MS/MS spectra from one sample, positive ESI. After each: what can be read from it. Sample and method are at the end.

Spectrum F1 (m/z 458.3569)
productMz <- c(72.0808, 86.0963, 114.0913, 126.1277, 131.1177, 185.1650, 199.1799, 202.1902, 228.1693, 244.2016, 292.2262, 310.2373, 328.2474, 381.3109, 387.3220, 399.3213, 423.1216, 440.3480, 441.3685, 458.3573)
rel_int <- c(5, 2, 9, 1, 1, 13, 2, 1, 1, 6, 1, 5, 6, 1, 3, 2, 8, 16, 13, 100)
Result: Likely formula C24H47N3O5 ([M+H]+, ion C24H48N3O5+). Elutes at 3.9 min.
Annotated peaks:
- 458.3573: C24H48N3O5+ precursor
- 440.3480: C24H46N3O4+ (H2O lost)
- 399.3213: C22H43N2O4+ (C2H5NO lost)
- 387.3220: C21H43N2O4+ (C3H5NO lost)
- 381.3109: C22H41N2O3+ (C2H7NO2 lost)
- 328.2474: C18H34NO4+
- 310.2373: C18H32NO3+
- 244.2016: C12H26N3O2+
- 199.1799: C11H23N2O+
- 185.1650: C10H21N2O+
- 131.1177: C6H15N2O+
- 126.1277: C8H16N+
- 114.0913: C6H12NO+
- 86.0963: C5H12N+
- 72.0808: C4H10N+

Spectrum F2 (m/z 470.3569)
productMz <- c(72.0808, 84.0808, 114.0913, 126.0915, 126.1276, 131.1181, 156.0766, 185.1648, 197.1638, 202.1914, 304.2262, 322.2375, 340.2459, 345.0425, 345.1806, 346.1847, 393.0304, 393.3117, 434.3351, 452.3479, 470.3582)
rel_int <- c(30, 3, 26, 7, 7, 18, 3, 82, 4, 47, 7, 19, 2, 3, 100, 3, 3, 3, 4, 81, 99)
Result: Ion formula probably C25H48N3O5+. Another ion of the same compound would help confirm this. Elutes at 3.9 min.
Annotated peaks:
- 470.3582: C25H48N3O5+ precursor
- 452.3479: C25H46N3O4+ (H2O lost)
- 322.2375: C19H32NO3+
- 202.1914: C10H24N3O+
- 185.1648: C10H21N2O+
- 131.1181: C6H15N2O+
- 126.1276: C8H16N+
- 126.0915: C7H12NO+
- 114.0913: C6H12NO+
- 72.0808: C4H10N+

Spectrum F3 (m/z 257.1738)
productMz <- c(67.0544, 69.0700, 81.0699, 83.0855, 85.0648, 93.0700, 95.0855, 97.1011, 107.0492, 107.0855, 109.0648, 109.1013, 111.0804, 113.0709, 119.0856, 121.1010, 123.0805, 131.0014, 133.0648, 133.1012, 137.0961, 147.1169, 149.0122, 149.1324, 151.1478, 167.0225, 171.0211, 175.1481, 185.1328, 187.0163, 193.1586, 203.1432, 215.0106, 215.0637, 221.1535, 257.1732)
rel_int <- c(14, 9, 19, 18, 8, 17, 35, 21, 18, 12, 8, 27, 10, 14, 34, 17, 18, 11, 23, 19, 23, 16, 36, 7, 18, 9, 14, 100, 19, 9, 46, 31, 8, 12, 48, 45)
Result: Likely formula C14H24O4 ([M+H]+, ion C14H25O4+). Elutes at 4.9 min.
Annotated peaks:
- 257.1732: C14H25O4+ precursor
- 221.1535: C14H21O2+ (2 H2O lost)
- 203.1432: C14H19O+ (3 H2O lost)
- 193.1586: C13H21O+ (CH2O2 + H2O lost)
- 185.1328: C14H17+ (H8O4 lost)
- 175.1481: C13H19+ (CH6O4 lost)
- 151.1478: C11H19+
- 149.1324: C11H17+
- 147.1169: C11H15+
- 137.0961: C9H13O+
- 133.1012: C10H13+
- 133.0648: C9H9O+
- 123.0805: C8H11O+
- 121.1010: C9H13+
- 119.0856: C9H11+
- 111.0804: C7H11O+
- 109.1013: C8H13+
- 109.0648: C7H9O+
- 107.0855: C8H11+
- 107.0492: C7H7O+
- 97.1011: C7H13+
- 95.0855: C7H11+
- 93.0700: C7H9+
- 85.0648: C5H9O+
- 83.0855: C6H11+
- 81.0699: C6H9+
- 69.0700: C5H9+
- 67.0544: C5H7+

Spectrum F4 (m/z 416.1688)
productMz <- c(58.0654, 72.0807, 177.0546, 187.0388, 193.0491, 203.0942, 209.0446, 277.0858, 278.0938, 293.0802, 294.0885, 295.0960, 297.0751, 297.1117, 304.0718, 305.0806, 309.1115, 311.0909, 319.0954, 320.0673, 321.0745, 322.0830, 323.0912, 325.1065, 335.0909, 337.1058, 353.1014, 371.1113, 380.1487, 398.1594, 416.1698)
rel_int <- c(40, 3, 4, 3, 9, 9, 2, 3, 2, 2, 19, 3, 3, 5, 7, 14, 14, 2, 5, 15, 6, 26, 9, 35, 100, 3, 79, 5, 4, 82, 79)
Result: Tentatively COc1ccc(C(=O)Cc2cc3c(cc2CCN(C)C)OCO3)c(C(=O)O)c1OC or a related isomer (C22H25NO7, [M+H]+). Elutes at 3.6 min.
Annotated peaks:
- 416.1698: C22H26NO7+ precursor
- 398.1594: C22H24NO6+ (H2O lost)
- 380.1487: C22H22NO5+ (2 H2O lost)
- 371.1113: C20H19O7+ (C2H7N lost)
- 353.1014: C20H17O6+ (C2H9NO lost)
- 335.0909: C20H15O5+ (C2H11NO2 lost)
- 325.1065: C19H17O5+ (C3H9NO2 lost)
- 323.0912: C19H15O5+ (C3H11NO2 lost)
- 322.0830: C19H14O5+•
- 320.0673: C19H12O5+•
- 319.0954: C20H15O4+ (C2H11NO3 lost)
- 309.1115: C19H17O4+
- 305.0806: C19H13O4+
- 297.1117: C18H17O4+
- 294.0885: C18H14O4+•
- 193.0491: C10H9O4+
- 177.0546: C10H9O3+
- 58.0654: C3H8N+
Candidates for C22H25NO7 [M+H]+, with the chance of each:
- 0.36 COc1ccc(C(=O)Cc2cc3c(cc2CCN(C)C)OCO3)c(C(=O)O)c1OC
- 0.14 COc1ccc2c(c1OC)C(=O)OC2(O)Cc1cc2c(cc1CCN(C)C)OCO2
- 0.50 something else

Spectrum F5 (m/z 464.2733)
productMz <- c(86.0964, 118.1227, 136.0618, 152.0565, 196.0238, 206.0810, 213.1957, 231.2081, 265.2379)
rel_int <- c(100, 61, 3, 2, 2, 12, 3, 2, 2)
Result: Low-mass fragments fit 118.1227 C6H16NO+, 86.0964 C5H12N+. Often a marker: 86.0964 (leucine or isoleucine immonium); isomers are possible. Elutes at 4.7 min.

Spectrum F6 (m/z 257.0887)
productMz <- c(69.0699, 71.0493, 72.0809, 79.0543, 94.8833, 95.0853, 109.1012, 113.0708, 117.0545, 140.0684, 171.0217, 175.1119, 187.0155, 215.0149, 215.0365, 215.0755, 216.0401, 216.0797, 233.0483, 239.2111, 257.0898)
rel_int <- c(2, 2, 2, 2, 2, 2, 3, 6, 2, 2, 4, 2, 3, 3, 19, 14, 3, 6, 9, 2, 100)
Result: The ion is C12H14N2NaO3+. Another ion of the same compound would help confirm this. Elutes at 3.6 min.

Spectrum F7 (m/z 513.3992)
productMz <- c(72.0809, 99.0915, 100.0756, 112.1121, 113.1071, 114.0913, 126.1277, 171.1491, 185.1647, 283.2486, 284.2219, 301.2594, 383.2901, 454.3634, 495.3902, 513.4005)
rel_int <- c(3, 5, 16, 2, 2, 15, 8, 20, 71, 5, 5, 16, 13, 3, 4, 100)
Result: Likely formula C27H52N4O5 ([M+H]+, ion C27H53N4O5+). A better scan would help confirm this. Elutes at 3.8 min.
Annotated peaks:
- 513.4005: C27H53N4O5+ precursor
- 495.3902: C27H51N4O4+ (H2O lost)
- 454.3634: C25H48N3O4+ (C2H5NO lost)
- 383.2901: C21H39N2O4+
- 301.2594: C15H33N4O2+
- 284.2219: C16H30NO3+
- 283.2486: C15H31N4O+
- 185.1647: C10H21N2O+
- 171.1491: C9H19N2O+
- 126.1277: C8H16N+
- 114.0913: C6H12NO+
- 100.0756: C5H10NO+
- 99.0915: C5H11N2+

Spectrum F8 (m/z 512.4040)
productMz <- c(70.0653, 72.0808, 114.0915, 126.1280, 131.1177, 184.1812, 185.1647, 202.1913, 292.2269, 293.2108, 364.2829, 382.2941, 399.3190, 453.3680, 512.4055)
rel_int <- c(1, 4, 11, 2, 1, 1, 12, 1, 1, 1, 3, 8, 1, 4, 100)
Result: Ranked ion formulas (unconfirmed): C28H54N3O5+, score 0.77. If right, neutral C28H53N3O5, [M+H]+. Under C28H54N3O5+: fragment formulas: 453.3680 C26H49N2O4+, 382.2941 C22H40NO4+, 293.2108 C18H29O3+, 292.2269 C18H30NO2+, 202.1913 C10H24N3O+, 185.1647 C10H21N2O+, 184.1812 C10H22N3+, 131.1177 C6H15N2O+, 126.1280 C8H16N+, 114.0915 C6H12NO+, 72.0808 C4H10N+, 70.0653 C4H8N+. Elutes at 4.4 min.

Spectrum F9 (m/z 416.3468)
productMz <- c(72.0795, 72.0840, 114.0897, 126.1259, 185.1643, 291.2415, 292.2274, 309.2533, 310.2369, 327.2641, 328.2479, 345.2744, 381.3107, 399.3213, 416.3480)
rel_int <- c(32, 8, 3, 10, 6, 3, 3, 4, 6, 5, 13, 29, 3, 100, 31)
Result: Ion formula probably C22H46N3O4+. Elutes at 3.5 min.
Annotated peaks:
- 416.3480: C22H46N3O4+ precursor
- 399.3213: C22H43N2O4+ (NH3 lost)
- 345.2744: C18H37N2O4+ (C4H9N lost)
- 328.2479: C18H34NO4+ (C4H12N2 lost)
- 327.2641: C18H35N2O3+ (C4H11NO lost)
- 185.1643: C10H21N2O+

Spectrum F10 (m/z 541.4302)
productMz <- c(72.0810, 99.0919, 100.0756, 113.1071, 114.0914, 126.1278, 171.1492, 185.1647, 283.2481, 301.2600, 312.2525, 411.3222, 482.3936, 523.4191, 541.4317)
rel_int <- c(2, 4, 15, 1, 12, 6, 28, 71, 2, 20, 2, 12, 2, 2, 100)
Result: Likely formula C29H56N4O5 ([M+H]+, ion C29H57N4O5+). A better scan would help confirm this. Elutes at 4.2 min.
Annotated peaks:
- 541.4317: C29H57N4O5+ precursor
- 411.3222: C23H43N2O4+
- 301.2600: C15H33N4O2+
- 185.1647: C10H21N2O+
- 171.1492: C9H19N2O+
- 126.1278: C8H16N+
- 114.0914: C6H12NO+
- 100.0756: C5H10NO+
- 99.0919: C5H11N2+

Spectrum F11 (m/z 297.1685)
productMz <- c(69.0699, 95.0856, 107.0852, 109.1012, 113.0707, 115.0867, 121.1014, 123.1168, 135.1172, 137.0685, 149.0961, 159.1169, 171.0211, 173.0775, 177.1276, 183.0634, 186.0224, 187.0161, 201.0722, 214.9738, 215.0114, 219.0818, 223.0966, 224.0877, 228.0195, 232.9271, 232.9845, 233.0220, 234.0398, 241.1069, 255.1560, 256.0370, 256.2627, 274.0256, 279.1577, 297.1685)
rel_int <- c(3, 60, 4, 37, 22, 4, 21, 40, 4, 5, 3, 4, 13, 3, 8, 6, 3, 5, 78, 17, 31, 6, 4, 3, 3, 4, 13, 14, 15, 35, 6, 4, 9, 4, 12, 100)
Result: Ion formula probably C16H25O5+. Another ion of the same compound would help confirm this. Elutes at 5.0 min.

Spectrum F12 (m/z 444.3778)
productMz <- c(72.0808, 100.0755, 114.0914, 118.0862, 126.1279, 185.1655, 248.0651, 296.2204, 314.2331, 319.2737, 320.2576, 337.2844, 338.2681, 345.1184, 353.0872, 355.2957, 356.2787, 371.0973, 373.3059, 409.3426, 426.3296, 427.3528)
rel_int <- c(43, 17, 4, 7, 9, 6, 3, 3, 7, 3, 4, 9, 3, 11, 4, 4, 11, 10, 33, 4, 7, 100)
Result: Likely formula C24H49N3O4 ([M+H]+, ion C24H50N3O4+). Elutes at 3.9 min.
Annotated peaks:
- 427.3528: C24H47N2O4+ (NH3 lost)
- 409.3426: C24H45N2O3+ (H2O + NH3 lost)
- 373.3059: C20H41N2O4+ (C4H9N lost)
- 356.2787: C20H38NO4+ (C4H12N2 lost)
- 355.2957: C20H39N2O3+ (C4H11NO lost)
- 314.2331: C17H32NO4+
- 185.1655: C10H21N2O+
- 126.1279: C8H16N+
- 118.0862: C5H12NO2+
- 100.0755: C5H10NO+
- 72.0808: C4H10N+
Candidates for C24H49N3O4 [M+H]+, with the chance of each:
- 0.08 NCCCCNCCCNC(=O)CC(O)CCCCCCCCCCCCCC(=O)O (in silico)
- 0.05 NCCCCNCCCNC(=O)CCCCCCCC(O)CCCCCCCC(=O)O (in silico)
- 0.04 NCCCNCCCCNC(=O)CC(O)CCCCCCCCCCCCCC(=O)O (in silico)
- 0.83 something else

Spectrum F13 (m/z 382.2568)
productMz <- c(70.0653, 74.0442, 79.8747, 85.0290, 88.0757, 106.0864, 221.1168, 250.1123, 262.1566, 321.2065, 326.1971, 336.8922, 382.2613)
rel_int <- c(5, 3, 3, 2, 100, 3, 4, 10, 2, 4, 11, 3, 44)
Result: Likely formula C21H35NO5 ([M+H]+, ion C21H36NO5+). A better scan would help confirm this. Elutes at 4.9 min.
Annotated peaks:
- 382.2613: C21H36NO5+ precursor
- 221.1168: C13H17O3+
- 88.0757: C4H10NO+
- 70.0653: C4H8N+

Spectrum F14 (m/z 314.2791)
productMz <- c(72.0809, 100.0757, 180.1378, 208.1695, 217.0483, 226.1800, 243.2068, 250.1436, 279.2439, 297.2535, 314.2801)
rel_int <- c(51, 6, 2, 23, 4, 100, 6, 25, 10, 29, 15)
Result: Likely formula C17H35N3O2 ([M+H]+, ion C17H36N3O2+). Elutes at 3.7 min.
Annotated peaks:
- 314.2801: C17H36N3O2+ precursor
- 297.2535: C17H33N2O2+ (NH3 lost)
- 279.2439: C17H31N2O+ (H2O + NH3 lost)
- 243.2068: C13H27N2O2+ (C4H9N lost)
- 226.1800: C13H24NO2+ (C4H12N2 lost)
- 100.0757: C5H10NO+
- 72.0809: C4H10N+

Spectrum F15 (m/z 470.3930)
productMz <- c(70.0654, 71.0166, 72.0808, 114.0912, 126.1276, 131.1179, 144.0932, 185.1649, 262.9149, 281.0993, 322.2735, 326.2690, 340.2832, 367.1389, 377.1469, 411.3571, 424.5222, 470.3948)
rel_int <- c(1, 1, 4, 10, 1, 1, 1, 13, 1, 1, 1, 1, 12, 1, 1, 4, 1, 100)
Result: Ion formula probably C26H52N3O4+. A better scan would help confirm this. Elutes at 4.8 min.
Annotated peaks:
- 470.3948: C26H52N3O4+ precursor
- 411.3571: C24H47N2O3+ (C2H5NO lost)
- 326.2690: C19H36NO3+
- 322.2735: C20H36NO2+
- 185.1649: C10H21N2O+
- 131.1179: C6H15N2O+
- 126.1276: C8H16N+
- 114.0912: C6H12NO+
- 72.0808: C4H10N+
- 70.0654: C4H8N+

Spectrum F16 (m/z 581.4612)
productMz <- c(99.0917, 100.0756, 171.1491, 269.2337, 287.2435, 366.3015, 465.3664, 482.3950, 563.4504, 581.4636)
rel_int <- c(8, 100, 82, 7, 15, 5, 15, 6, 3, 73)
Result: Likely formula C32H60N4O5 ([M+H]+, ion C32H61N4O5+). Elutes at 5.0 min.
Annotated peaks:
- 581.4636: C32H61N4O5+ precursor
- 482.3950: C27H52N3O4+ (C5H9NO lost)
- 287.2435: C14H31N4O2+
- 269.2337: C14H29N4O+
- 171.1491: C9H19N2O+
- 100.0756: C5H10NO+
- 99.0917: C5H11N2+

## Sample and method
Organism: Loxodonta africana
Acquired on: Q Exactive
Preparation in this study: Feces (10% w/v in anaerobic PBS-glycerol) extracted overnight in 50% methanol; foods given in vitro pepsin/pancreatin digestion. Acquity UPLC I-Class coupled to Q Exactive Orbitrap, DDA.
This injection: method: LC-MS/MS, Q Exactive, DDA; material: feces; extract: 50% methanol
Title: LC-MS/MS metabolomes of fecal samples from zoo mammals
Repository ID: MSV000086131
